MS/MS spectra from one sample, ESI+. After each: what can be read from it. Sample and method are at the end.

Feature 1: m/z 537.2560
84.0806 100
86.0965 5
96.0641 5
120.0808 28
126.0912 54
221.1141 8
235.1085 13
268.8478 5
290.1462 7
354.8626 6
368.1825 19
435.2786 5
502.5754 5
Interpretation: By mass alone: 126.0912 C7H12NO+, 120.0808 C8H10N+, 86.0965 C5H12N+, 84.0806 C5H10N+. Possible markers: 120.0808 (phenylalanine immonium), 84.0806 (lysine or pipecolate immonium). tR 208 s.

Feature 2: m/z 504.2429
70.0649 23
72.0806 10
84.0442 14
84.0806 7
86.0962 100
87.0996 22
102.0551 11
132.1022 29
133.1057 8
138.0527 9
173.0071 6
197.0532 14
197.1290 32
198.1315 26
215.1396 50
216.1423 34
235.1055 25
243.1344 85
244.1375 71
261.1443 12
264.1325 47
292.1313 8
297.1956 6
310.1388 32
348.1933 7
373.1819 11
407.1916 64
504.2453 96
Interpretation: Ion formula probably C22H35N5NaO7+. tR 210 s.
Peak formulas, by exact mass: 70.0649: C4H8N+; 72.0806: C4H10N+; 84.0442: C4H6NO+; 84.0806: C5H10N+; 86.0962: C5H12N+; 102.0551: C4H8NO2+; 132.1022: C6H14NO2+; 138.0527: C5H9NNaO2+; 197.0532: C6H10N2NaO4+; 198.1315: C6H17N5NaO+; 216.1423: C6H19N5NaO2+; 235.1055: C10H16N2NaO3+; 244.1375: C7H19N5NaO3+; 261.1443: C11H21N2O5+; 264.1325: C11H19N3NaO3+; 292.1313: C17H19NNaO2+; 297.1956: C19H25N2O+; 310.1388: C14H20N3O5+; 407.1916: C19H27N4O6+ (loss of C3H8NNaO); 504.2453: C22H35N5NaO7+ precursor

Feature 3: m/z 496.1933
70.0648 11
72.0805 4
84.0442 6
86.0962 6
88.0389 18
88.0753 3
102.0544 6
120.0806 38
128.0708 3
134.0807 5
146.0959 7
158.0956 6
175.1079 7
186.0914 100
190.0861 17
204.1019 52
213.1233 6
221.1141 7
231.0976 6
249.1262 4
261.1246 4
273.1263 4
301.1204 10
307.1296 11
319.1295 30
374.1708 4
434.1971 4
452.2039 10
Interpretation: Tentative formulas, best first: C22H30N3O10+ 0.13. By mass alone: 158.0956 C11H12N+, 146.0959 C10H12N+, 134.0807 C5H12NO3+, 120.0806 C8H10N+, 102.0544 C4H8NO2+, 88.0389 C3H6NO2+, 86.0962 C5H12N+, 84.0442 C4H6NO+, 70.0648 C4H8N+. Possible markers: 120.0806 (phenylalanine immonium). tR 212 s.

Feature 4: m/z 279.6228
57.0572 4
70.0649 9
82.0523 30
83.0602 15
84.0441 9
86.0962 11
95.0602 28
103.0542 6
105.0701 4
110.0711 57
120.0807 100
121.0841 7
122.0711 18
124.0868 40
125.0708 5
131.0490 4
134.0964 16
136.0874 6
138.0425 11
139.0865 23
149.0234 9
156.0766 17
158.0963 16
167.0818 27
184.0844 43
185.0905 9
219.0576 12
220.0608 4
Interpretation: By mass alone: 70.0649 C4H8N+. tR 215 s.

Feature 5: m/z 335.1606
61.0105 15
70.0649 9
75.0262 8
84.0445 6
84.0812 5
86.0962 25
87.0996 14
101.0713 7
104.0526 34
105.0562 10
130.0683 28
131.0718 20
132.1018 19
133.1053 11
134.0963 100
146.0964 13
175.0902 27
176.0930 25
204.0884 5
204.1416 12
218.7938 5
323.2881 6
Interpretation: Ion formula probably C17H23N2O5+. This ion alone may not settle the call. tR 218 s.

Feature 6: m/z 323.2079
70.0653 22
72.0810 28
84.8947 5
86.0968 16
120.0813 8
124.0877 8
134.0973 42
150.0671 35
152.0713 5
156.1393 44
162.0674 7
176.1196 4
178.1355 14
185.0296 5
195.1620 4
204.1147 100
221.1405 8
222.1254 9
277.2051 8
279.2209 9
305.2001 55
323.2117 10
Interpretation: By mass alone: 86.0968 C5H12N+, 72.0810 C4H10N+, 70.0653 C4H8N+. Possible markers: 86.0968 (leucine or isoleucine immonium), 70.0653 (proline immonium). tR 222 s.

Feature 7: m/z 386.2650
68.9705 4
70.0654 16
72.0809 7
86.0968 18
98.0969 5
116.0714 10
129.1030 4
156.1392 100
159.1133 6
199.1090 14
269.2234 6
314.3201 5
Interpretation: By mass alone: 98.0969 C6H12N+, 86.0968 C5H12N+, 72.0809 C4H10N+, 70.0654 C4H8N+. Possible markers: 86.0968 (leucine or isoleucine immonium), 70.0654 (proline immonium). tR 225 s.

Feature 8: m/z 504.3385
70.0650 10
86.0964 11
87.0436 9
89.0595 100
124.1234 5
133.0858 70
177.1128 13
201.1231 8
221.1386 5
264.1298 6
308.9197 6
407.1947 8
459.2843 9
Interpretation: [M+NH4]+ of C22H46O11; best candidate, uncertain: CCOCCOCCOCCOCCOCCOCCOCCOCCOCCOCCO. tR 225 s.
Peak formulas, by exact mass: 87.0436: C4H7O2+; 89.0595: C4H9O2+; 133.0858: C6H13O3+; 177.1128: C8H17O4+; 221.1386: C10H21O5+
Ranked candidates for C22H46O11 [M+NH4]+: CCOCCOCCOCCOCCOCCOCCOCCOCCOCCOCCO: 0.62; OCCOCCOCCOCCOCCCCOCCOCCOCCOCCOCCO: 0.03; other: 0.35

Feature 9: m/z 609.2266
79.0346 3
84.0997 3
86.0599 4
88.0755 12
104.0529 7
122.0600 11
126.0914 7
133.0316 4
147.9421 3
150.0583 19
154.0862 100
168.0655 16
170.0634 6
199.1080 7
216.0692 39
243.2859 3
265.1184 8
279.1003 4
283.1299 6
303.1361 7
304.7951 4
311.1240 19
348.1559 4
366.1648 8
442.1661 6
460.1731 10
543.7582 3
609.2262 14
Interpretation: By mass alone: 168.0655 C8H10NO3+, 154.0862 C8H12NO2+, 126.0914 C7H12NO+, 122.0600 C7H8NO+, 88.0755 C4H10NO+. tR 227 s.

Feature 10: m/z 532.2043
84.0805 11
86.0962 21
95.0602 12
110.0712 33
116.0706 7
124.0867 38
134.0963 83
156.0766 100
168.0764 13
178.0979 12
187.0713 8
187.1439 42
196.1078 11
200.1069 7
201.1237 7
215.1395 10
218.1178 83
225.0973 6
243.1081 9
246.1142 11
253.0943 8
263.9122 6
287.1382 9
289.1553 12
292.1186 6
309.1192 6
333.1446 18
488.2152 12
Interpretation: Tentative formulas, best first: C24H30N5O9+ 0.17. Neutral losses: CO2 to 488.2152. By mass alone: 168.0764 C7H10N3O2+, 156.0766 C6H10N3O2+, 134.0963 C9H12N+, 124.0867 C6H10N3+, 116.0706 C5H10NO2+, 110.0712 C5H8N3+, 95.0602 C5H7N2+, 86.0962 C5H12N+, 84.0805 C5H10N+. Possible markers: 110.0712 (histidine immonium), 86.0962 (leucine or isoleucine immonium). tR 233 s.

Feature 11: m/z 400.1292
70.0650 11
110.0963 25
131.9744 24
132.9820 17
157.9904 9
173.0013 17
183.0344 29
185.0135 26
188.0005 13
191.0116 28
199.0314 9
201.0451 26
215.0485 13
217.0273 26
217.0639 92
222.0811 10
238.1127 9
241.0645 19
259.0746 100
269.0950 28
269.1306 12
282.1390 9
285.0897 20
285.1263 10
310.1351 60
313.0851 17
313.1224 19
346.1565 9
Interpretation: By mass alone: 110.0963 C7H12N+, 70.0650 C4H8N+. tR 234 s.

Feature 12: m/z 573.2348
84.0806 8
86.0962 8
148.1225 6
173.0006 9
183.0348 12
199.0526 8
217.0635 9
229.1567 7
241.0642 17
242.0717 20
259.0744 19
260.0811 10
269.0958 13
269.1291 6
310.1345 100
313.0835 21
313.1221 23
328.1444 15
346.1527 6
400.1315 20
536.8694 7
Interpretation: By mass alone: 86.0962 C5H12N+, 84.0806 C5H10N+. tR 235 s.

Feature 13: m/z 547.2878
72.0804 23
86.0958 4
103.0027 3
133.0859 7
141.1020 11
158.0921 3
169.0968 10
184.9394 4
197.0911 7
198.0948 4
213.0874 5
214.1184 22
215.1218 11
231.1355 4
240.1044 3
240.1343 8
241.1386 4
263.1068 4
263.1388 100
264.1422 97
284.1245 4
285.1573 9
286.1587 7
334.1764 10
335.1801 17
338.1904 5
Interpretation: Likely formula C26H38N6O7 ([M+H]+, ion C26H39N6O7+). tR 238 s.
Peak formulas, by exact mass: 72.0804: C4H10N+; 86.0958: C5H12N+; 141.1020: C7H13N2O+; 169.0968: C8H13N2O2+; 197.0911: C9H13N2O3+; 214.1184: C9H16N3O3+; 231.1355: C11H15N6+; 240.1343: C11H18N3O3+; 241.1386: C8H21N2O6+; 263.1068: C18H15O2+; 263.1388: C14H19N2O3+; 286.1587: C21H20N+; 334.1764: C17H24N3O4+; 335.1801: C14H27N2O7+
Ranked candidates for C26H38N6O7 [M+H]+: CC(N)C(=O)NC(C)C(=O)NC(C)C(=O)NC(C)C(=O)N1CCCC1C(=O)NC(Cc1ccccc1)C(=O)O: 0.15; CC(NC(=O)C(CC(N)=O)NC(=O)C(N)C(C)C)C(=O)N1CCCC1C(=O)NC(Cc1ccccc1)C(=O)O (in silico): 0.11; other: 0.74

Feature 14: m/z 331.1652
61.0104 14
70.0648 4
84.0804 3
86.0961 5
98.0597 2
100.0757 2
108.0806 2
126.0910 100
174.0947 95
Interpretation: Ion formula probably C18H23N2O4+. This scan alone may not settle the call. Much of the strong signal is not assigned to this ion. tR 241 s.

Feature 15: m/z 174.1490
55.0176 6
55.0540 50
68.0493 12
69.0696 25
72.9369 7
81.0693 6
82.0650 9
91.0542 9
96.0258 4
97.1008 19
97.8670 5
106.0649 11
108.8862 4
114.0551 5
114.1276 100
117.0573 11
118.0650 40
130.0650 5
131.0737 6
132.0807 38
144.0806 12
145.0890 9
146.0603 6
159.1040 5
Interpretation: Likely formula C9H19NO2 ([M+H]+, ion C9H20NO2+). tR 244 s.
Peak formulas, by exact mass: 55.0176: C3H3O+; 55.0540: C4H7+; 68.0493: C4H6N+; 69.0696: C5H9+; 81.0693: C6H9+ (loss of C3H11NO2); 82.0650: C5H8N+ (loss of C4H12O2); 91.0542: C7H7+ (loss of C2H13NO2); 97.1008: C7H13+ (loss of C2H7NO2); 114.1276: C7H16N+ (loss of C2H4O2)
Ranked candidates for C9H19NO2 [M+H]+: Imagabalin, CCCC(C)CC(N)CC(=O)O: 0.39; 3R-Aminononanoic acid, CCCCCCC(N)CC(=O)O: 0.06; other: 0.55

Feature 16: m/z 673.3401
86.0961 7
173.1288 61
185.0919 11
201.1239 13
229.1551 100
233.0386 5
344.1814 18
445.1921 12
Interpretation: Tentative formulas, best first: C28H53N2O16+ 0.08. By mass alone: 86.0961 C5H12N+. tR 251 s.

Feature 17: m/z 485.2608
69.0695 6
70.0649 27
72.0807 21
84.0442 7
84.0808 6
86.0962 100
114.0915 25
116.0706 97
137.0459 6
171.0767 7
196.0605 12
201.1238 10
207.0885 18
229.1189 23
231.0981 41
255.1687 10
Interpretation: Ion formula probably C22H37N4O8+. This ion alone may not settle the call. tR 260 s.
Peak formulas, by exact mass: 69.0695: C5H9+; 70.0649: C4H8N+; 72.0807: C4H10N+; 84.0442: C4H6NO+; 84.0808: C5H10N+; 86.0962: C5H12N+; 114.0915: C6H12NO+; 116.0706: C5H10NO2+; 137.0459: C5H5N4O+; 171.0767: C7H11N2O3+; 196.0605: C9H10NO4+; 201.1238: C9H17N2O3+; 207.0885: C11H13NO3+•; 229.1189: C10H17N2O4+; 231.0981: C9H15N2O5+

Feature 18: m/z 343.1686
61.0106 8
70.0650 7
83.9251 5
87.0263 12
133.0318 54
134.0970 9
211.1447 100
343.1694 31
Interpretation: Tentative formulas, best first: C16H27N2O4S+ 0.55. The first would be C16H26N2O4S as [M+H]+. Assuming C16H27N2O4S+: assigned ions: 211.1447 C11H19N2O2+, 134.0970 C9H12N+, 133.0318 C5H9O2S+, 87.0263 C4H7S+, 70.0650 C4H8N+, 61.0106 C2H5S+. tR 264 s.

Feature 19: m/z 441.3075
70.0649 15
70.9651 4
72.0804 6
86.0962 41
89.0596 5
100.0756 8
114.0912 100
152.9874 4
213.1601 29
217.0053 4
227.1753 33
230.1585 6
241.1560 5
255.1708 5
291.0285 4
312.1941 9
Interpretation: Likely formula C22H40N4O5 ([M+H]+, ion C22H41N4O5+). This scan alone may not settle the call. tR 268 s.
Peak formulas, by exact mass: 70.0649: C4H8N+; 72.0804: C4H10N+; 86.0962: C5H12N+; 100.0756: C5H10NO+; 114.0912: C6H12NO+; 213.1601: C11H21N2O2+; 227.1753: C12H23N2O2+; 255.1708: C13H23N2O3+
Ranked candidates for C22H40N4O5 [M+H]+: CCC(C)C(N)C(=O)NC(C(=O)N1CCCC1C(=O)NC(C(=O)O)C(C)CC)C(C)C (in silico): 0.11; other: 0.89

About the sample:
Species: Amycolatopsis japonicum
MS platform: Orbitrap ID-X
Study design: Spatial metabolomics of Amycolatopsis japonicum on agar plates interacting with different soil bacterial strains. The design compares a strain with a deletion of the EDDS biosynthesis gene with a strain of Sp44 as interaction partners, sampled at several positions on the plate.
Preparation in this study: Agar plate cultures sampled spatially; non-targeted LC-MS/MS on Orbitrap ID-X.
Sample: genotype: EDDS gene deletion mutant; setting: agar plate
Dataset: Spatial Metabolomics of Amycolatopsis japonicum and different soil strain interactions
